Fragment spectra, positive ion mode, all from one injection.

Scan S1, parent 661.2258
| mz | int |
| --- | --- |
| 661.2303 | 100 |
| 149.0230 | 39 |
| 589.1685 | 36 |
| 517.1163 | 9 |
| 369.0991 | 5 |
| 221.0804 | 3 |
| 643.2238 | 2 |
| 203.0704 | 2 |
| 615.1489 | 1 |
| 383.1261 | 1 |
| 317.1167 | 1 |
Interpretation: Ion formula probably C36H37O12+. Confidence 0.69. tR 8.4 min.
Chance of each structure for C36H36O12 [M+H]+: 0.23 O=C1OCCCCOC(=O)c2ccc(cc2)C(=O)OCCCCOC(=O)c2ccc(cc2)C(=O)OCCCCOC(=O)c2ccc1cc2; 0.03 O=C1OCCCCOC(=O)c2cccc(c2)C(=O)OCCCCOC(=O)c2cccc(c2)C(=O)OCCCCOC(=O)c2cccc1c2 (in silico); 0.74 something else
Annotated peaks: 149.0230 C8H5O3+; 203.0704 C12H11O3+; 221.0804 C12H13O4+; 369.0991 C20H17O7+; 517.1163 C28H21O10+ (C8H16O2 lost); 589.1685 C32H29O11+ (C4H8O lost); 661.2303 C36H37O12+ (precursor)

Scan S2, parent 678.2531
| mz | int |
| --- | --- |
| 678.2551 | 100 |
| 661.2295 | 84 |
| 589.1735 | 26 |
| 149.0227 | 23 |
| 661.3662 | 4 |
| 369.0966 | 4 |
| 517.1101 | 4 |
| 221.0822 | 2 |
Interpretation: Precursor loses NH3 to 661.2295. Formula candidates: C34H41NNaO12+ (80% of fragment height); C36H40NO12+ (77% of fragment height); C34H39F3NO10+ (80% of fragment height). tR 8.4 min.

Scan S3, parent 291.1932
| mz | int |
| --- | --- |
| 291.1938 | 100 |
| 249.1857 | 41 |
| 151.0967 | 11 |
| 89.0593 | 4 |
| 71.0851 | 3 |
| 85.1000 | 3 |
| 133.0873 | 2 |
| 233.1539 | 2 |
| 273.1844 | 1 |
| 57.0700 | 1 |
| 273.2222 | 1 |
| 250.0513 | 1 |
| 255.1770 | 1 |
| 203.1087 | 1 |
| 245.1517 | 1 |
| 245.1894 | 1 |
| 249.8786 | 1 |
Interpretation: Small ions: 89.0593 C4H9O2+, 85.1000 C6H13+, 71.0851 C5H11+. tR 8.4 min.

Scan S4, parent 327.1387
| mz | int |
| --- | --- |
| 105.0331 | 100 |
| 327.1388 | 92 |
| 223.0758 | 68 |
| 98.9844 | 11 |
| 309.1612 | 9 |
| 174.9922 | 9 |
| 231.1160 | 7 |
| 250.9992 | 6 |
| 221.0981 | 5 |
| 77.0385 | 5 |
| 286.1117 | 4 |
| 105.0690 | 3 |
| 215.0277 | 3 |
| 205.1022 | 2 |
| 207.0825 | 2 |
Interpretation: Ion formula probably C23H19O2+. Confidence 0.51. tR 8.4 min.
Chance of each structure for C23H18O2 [M+H]+: 0.20 (2-benzoyl-3-phenylcyclopropyl)-phenylmethanone, O=C(c1ccccc1)C1C(C(=O)c2ccccc2)C1c1ccccc1; 0.04 phenyl-[3-(1-phenylethyl)-1-benzofuran-2-yl]methanone, CC(c1ccccc1)c1c(C(=O)c2ccccc2)oc2ccccc12; 0.76 something else
Annotated peaks: 77.0385 C6H5+; 105.0331 C7H5O+; 223.0758 C15H11O2+ (C8H8 lost); 231.1160 C18H15+ (C5H4O2 lost); 327.1388 C23H19O2+ (precursor)

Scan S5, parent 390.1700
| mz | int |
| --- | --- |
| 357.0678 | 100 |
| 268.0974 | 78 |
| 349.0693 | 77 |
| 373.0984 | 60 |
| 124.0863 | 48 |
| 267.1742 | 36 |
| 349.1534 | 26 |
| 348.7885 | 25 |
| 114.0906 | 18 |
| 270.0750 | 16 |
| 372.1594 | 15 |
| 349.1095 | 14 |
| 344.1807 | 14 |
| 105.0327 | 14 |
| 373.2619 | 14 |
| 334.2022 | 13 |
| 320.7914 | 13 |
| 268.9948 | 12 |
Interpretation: Precursor loses H2O to 372.1594. Small ions: 124.0863 C6H10N3+. tR 8.5 min.

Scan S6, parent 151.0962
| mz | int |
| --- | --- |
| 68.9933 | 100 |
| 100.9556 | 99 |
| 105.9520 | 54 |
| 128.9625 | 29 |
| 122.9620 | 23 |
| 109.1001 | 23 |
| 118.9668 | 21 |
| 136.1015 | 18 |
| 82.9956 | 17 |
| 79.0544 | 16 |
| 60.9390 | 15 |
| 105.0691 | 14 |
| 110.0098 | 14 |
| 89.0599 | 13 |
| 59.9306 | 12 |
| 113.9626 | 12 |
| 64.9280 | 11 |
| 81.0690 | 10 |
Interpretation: Ion formula probably C6H15O4+. Much of the strong signal is not assigned to this ion. tR 8.5 min.

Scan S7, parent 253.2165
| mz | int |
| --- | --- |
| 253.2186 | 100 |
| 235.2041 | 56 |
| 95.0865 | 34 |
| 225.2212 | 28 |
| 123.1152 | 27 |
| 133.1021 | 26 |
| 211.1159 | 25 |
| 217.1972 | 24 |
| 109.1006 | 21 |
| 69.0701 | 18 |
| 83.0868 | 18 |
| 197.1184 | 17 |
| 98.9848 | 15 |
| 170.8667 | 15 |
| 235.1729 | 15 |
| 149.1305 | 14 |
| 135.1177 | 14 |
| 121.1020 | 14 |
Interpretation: Precursor loses CO to 225.2212. Formula candidates: C16H29O2+ (49% of fragment height). Assuming C16H29O2+: main product ions: 235.2041 C16H27O+, 225.2212 C15H29O+, 135.1177 C10H15+, 133.1021 C10H13+, 121.1020 C9H13+, 109.1006 C8H13+, 95.0865 C7H11+, 69.0701 C5H9+. tR 8.5 min.

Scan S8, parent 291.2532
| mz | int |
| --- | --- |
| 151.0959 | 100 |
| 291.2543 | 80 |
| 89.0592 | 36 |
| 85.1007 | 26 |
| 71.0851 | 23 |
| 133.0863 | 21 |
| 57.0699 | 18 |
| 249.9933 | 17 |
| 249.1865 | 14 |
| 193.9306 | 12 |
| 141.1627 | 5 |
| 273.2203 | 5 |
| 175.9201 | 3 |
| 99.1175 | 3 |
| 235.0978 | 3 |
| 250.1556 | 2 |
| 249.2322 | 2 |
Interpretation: [M+H]+ of C16H34O4; a weak lead is 2-[2-(2-decoxyethoxy)ethoxy]ethanol, CCCCCCCCCCOCCOCCOCCO or something close to it. Class: Organooxygen compounds. Confidence 0.67. tR 8.5 min.
Chance of each structure for C16H34O4 [M+H]+: 0.67 2-[2-(2-decoxyethoxy)ethoxy]ethanol, CCCCCCCCCCOCCOCCOCCO; 0.33 something else
Annotated peaks: 57.0699 C4H9+; 71.0851 C5H11+; 85.1007 C6H13+; 141.1627 C10H21+ (C6H14O4 lost); 151.0959 C6H15O4+ (C10H20 lost); 291.2543 C16H35O4+ (precursor)

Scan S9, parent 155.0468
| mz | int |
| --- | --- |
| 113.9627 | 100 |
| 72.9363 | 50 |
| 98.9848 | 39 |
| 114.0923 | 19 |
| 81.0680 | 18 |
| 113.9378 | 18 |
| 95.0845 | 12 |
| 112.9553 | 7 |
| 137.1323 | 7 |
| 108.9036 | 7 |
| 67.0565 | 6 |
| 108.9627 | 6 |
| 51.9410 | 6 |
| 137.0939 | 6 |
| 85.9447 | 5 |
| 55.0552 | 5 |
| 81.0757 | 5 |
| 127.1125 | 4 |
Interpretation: Ion formula probably C4H12O4P+. Much of the strong signal is not assigned to this ion. tR 8.5 min.

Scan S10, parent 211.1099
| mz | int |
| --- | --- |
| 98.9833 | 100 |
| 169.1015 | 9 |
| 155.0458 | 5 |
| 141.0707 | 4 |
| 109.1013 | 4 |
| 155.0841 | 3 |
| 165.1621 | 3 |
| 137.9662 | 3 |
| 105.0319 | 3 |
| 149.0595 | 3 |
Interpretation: Ion formula probably C8H20O4P+. A better scan would help confirm this. Confidence 0.69. tR 8.5 min.
Chance of each structure for C8H19O4P [M+H]+: 0.23 Di-n-butyl phosphate, CCCCOP(=O)(O)OCCCC; 0.04 Octyl dihydrogen phosphate, CCCCCCCCOP(=O)(O)O; 0.73 something else
Annotated peaks: 98.9833 H4O4P+ (C8H16 lost); 155.0458 C4H12O4P+ (C4H8 lost)

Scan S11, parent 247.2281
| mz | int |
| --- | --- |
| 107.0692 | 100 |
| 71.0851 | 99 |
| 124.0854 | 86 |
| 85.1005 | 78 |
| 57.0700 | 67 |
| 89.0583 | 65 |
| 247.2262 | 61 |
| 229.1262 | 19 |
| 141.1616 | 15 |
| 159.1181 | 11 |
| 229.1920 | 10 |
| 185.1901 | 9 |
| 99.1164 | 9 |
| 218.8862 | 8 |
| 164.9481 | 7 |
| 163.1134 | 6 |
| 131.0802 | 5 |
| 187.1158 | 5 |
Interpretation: Ion C14H31O3+, likely [M+H]+ of C14H30O3; structure open. Confidence 0.74. tR 8.5 min.
Chance of each structure for C14H30O3 [M+H]+: 0.35 2-(2-decoxyethoxy)ethanol, CCCCCCCCCCOCCOCCO; 0.04 2-[2-(8-methylnonoxy)ethoxy]ethanol, CC(C)CCCCCCCOCCOCCO; 0.61 something else
Annotated peaks: 57.0700 C4H9+ (C10H22O3 lost); 71.0851 C5H11+ (C9H20O3 lost); 85.1005 C6H13+ (C8H18O3 lost); 99.1164 C7H15+ (C7H16O3 lost); 107.0692 C4H11O3+ (C10H20 lost); 185.1901 C12H25O+ (C2H6O2 lost); 247.2262 C14H31O3+ (precursor)

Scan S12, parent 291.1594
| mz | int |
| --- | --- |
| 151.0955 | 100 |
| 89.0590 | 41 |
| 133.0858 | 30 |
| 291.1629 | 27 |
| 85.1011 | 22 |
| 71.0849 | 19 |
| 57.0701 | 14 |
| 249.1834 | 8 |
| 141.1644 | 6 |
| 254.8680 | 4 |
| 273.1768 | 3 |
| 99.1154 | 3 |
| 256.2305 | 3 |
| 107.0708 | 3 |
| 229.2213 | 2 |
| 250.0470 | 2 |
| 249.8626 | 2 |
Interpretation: Ion formula probably C17H23O4+. Confidence 0.59. tR 8.5 min.
Annotated peaks: 57.0701 C4H9+; 71.0849 C5H11+; 85.1011 C6H13+; 151.0955 C6H15O4+ (C11H8 lost)

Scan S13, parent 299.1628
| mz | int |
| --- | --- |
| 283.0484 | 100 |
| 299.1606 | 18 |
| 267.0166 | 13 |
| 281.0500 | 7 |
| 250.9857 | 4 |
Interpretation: Ion formula C17H24NaO3+; adduct and structure open. Another ion of the same compound would help confirm this. Much of the strong signal is not assigned to this ion. tR 8.5 min.

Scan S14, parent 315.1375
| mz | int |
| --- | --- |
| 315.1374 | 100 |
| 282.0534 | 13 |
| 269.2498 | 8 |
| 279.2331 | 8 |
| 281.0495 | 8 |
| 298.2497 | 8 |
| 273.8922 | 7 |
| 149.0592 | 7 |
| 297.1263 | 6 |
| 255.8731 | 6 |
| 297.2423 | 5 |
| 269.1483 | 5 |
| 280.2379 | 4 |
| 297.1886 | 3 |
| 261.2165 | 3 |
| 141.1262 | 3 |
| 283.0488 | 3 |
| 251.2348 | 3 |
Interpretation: Precursor loses H2O to 297.1263. tR 8.6 min.

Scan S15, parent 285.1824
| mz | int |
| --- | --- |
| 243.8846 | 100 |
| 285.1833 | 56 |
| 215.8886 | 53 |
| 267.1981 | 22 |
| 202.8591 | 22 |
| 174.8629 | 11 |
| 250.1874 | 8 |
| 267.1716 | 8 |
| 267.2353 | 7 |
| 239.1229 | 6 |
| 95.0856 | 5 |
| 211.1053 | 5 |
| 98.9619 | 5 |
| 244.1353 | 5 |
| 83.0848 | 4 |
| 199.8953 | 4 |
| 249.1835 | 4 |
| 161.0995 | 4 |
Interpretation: Ion formula probably C12H30O5P+. Another ion of the same compound would help confirm this. Much of the strong signal is not assigned to this ion. tR 8.6 min.

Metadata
Source: Escherichia coli
Acquired on: TripleTOF 6600
Run details: time: 24 h (stationary phase); strain: W3110
Project: Multi-omics of E coli W3110 microbeMASST submission
